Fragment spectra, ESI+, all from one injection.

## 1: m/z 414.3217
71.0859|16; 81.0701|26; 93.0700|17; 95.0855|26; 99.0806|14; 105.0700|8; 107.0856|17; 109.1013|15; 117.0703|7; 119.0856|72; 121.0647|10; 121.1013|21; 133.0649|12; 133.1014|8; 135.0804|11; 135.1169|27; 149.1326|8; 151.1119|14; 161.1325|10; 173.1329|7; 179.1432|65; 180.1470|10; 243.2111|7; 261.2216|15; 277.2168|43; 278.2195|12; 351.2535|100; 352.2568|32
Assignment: Likely formula C23H40O5 ([M+NH4]+, ion C23H44NO5+). (p = 0.86). Retention 5.0 min.
Peaks: 351.2535: C21H35O4+ (C2H9NO lost) | 179.1432: C12H19O+ | 173.1329: C13H17+ | 161.1325: C12H17+ | 151.1119: C10H15O+ | 149.1326: C11H17+ | 135.1169: C10H15+ | 135.0804: C9H11O+ | 133.1014: C10H13+ | 133.0649: C9H9O+ | 121.1013: C9H13+ | 121.0647: C8H9O+ | 119.0856: C9H11+ | 117.0703: C9H9+ | 109.1013: C8H13+ | 107.0856: C8H11+ | 105.0700: C8H9+ | 99.0806: C6H11O+ | 95.0855: C7H11+ | 93.0700: C7H9+ | 81.0701: C6H9+ | 71.0859: C5H11+

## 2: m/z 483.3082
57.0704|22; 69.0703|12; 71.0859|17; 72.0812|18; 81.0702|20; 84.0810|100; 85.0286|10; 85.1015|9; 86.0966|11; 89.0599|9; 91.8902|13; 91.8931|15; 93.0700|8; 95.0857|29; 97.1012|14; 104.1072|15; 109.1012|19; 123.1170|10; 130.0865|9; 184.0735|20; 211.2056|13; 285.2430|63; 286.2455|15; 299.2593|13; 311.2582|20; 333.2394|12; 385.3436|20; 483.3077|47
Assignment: Fragments with one fitting formula: 130.0865 C6H12NO2+, 123.1170 C9H15+, 109.1012 C8H13+, 104.1072 C5H14NO+, 97.1012 C7H13+, 95.0857 C7H11+, 93.0700 C7H9+, 89.0599 C4H9O2+, 86.0966 C5H12N+, 85.1015 C6H13+, 85.0286 C4H5O2+, 84.0810 C5H10N+, 81.0702 C6H9+, 72.0812 C4H10N+, 71.0859 C5H11+, 69.0703 C5H9+, 57.0704 C4H9+. Commonly read as 84.0810 (lysine or pipecolate immonium), though other structures fit. Formula candidates: C25H43N2O7+ 0.08. Retention 5.0 min.

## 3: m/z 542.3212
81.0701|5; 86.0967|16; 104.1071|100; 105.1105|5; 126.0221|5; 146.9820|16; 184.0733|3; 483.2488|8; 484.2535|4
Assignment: Likely formula C26H50NO7P ([M+Na]+, ion C26H50NNaO7P+). Class: Glycerophospholipids. (p = 0.94). Retention 5.0 min.
Peaks: 483.2488: C23H41NaO7P+ (C3H9N lost) | 146.9820: C2H5NaO4P+ | 104.1071: C5H14NO+ | 86.0967: C5H12N+ | 81.0701: C6H9+

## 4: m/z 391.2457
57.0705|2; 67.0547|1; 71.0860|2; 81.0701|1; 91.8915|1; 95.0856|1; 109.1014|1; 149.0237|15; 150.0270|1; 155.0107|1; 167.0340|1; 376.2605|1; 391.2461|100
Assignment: Likely formula C21H36O5 ([M+Na]+, ion C21H36NaO5+). A better scan would help confirm this. (p = 0.88). Retention 5.2 min.
Peaks: 391.2461: C21H36NaO5+ precursor | 167.0340: C8H7O4+ | 149.0237: C8H5O3+ | 109.1014: C8H13+ | 95.0856: C7H11+ | 81.0701: C6H9+ | 71.0860: C5H11+ | 67.0547: C5H7+ | 57.0705: C4H9+

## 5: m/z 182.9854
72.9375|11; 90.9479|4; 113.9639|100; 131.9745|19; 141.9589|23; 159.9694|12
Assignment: Reads as inorganic or metal-containing ion. (p = 0.80). Retention 5.2 min.

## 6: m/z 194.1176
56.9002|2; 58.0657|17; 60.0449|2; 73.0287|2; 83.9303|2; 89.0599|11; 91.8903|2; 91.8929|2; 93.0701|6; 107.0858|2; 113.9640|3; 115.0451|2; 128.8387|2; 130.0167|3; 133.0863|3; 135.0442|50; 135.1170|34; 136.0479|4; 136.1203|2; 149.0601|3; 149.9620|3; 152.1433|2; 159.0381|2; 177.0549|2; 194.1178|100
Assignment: Tentative composition C11H16NO2+. (p = 0.80). Retention 5.3 min.
Possible structures (probability): (3-carboxyphenyl)methyl-trimethylazanium, C[N+](C)(C)Cc1cccc(C(=O)O)c1 as [M]+: 0.30 | (4-carboxyphenyl)methyl-trimethylazanium, C[N+](C)(C)Cc1ccc(C(=O)O)cc1 as [M]+: 0.17 | 1,3-Benzodioxolylbutanamine, CCC(N)Cc1ccc2c(c1)OCO2 as [M+H]+: 0.07 | not listed: 0.46
Peaks: 194.1178: C11H16NO2+ precursor | 149.0601: C9H9O2+ (C2H7N lost) | 135.1170: C10H15+ (CHNO2 lost) | 135.0442: C8H7O2+ (C3H9N lost) | 107.0858: C8H11+ (C3H5NO2 lost) | 93.0701: C7H9+ (C4H7NO2 lost) | 60.0449: C2H6NO+ (C9H10O lost) | 58.0657: C3H8N+ (C8H8O2 lost)

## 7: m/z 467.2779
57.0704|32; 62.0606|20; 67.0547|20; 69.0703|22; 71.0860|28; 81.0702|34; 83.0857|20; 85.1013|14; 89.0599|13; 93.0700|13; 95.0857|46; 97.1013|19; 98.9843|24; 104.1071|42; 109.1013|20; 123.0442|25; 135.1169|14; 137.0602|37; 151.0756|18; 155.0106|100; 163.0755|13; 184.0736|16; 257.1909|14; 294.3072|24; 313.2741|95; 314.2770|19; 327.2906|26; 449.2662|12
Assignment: A weak lead: LPG 16:0, C22H45O9P, [M+H-H2O]+. A better scan would help confirm this. (p = 0.56). Retention 5.3 min.
Peaks: 449.2662: C22H42O7P+ (H2O lost) | 327.2906: C20H39O3+ (C2H5O5P lost) | 313.2741: C19H37O3+ (C3H7O5P lost) | 184.0736: C9H12O4+• | 163.0755: C10H11O2+ | 155.0106: C3H8O5P+ | 151.0756: C9H11O2+ | 137.0602: C8H9O2+ | 135.1169: C10H15+ | 123.0442: C7H7O2+ | 109.1013: C8H13+ | 98.9843: H4O4P+ | 97.1013: C7H13+ | 95.0857: C7H11+ | 93.0700: C7H9+ | 89.0599: C4H9O2+ | 85.1013: C6H13+ | 83.0857: C6H11+ | 81.0702: C6H9+ | 71.0860: C5H11+ | 69.0703: C5H9+ | 67.0547: C5H7+ | 57.0704: C4H9+

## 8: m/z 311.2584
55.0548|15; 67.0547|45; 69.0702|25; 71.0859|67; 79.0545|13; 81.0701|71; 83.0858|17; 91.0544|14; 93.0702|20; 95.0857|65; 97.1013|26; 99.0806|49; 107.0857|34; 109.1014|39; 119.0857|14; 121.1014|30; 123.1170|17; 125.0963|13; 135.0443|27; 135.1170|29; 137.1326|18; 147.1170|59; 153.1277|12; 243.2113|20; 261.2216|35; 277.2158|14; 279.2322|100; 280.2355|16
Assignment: A weak lead: FA 18:2;O methyl ester, C19H34O3, [M+H]+. (p = 0.65). Retention 5.4 min.
Peaks: 279.2322: C18H31O2+ (CH4O lost) | 277.2158: C18H29O2+ (CH6O lost) | 261.2216: C18H29O+ (CH6O2 lost) | 243.2113: C18H27+ (CH8O3 lost) | 153.1277: C10H17O+ (C9H18O2 lost) | 147.1170: C11H15+ (C8H20O3 lost) | 137.1326: C10H17+ (C9H18O3 lost) | 135.1170: C10H15+ (C9H20O3 lost) | 125.0963: C8H13O+ (C11H22O2 lost) | 123.1170: C9H15+ (C10H20O3 lost) | 121.1014: C9H13+ (C10H22O3 lost) | 119.0857: C9H11+ (C10H24O3 lost) | 109.1014: C8H13+ | 107.0857: C8H11+ | 99.0806: C6H11O+ | 97.1013: C7H13+ | 95.0857: C7H11+ | 93.0702: C7H9+ | 91.0544: C7H7+ | 83.0858: C6H11+ | 81.0701: C6H9+ | 79.0545: C6H7+ | 71.0859: C5H11+ | 69.0702: C5H9+ | 67.0547: C5H7+ | 55.0548: C4H7+

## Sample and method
Source: Mus musculus
MS platform: Q Exactive
Study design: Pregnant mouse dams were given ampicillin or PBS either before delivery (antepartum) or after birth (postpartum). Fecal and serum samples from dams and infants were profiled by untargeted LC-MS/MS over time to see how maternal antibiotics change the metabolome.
This injection: material: feces; method: C18 positive mode DDA Q Exactive
Dataset: Maternal Infant Mouse Antibiotics
MassIVE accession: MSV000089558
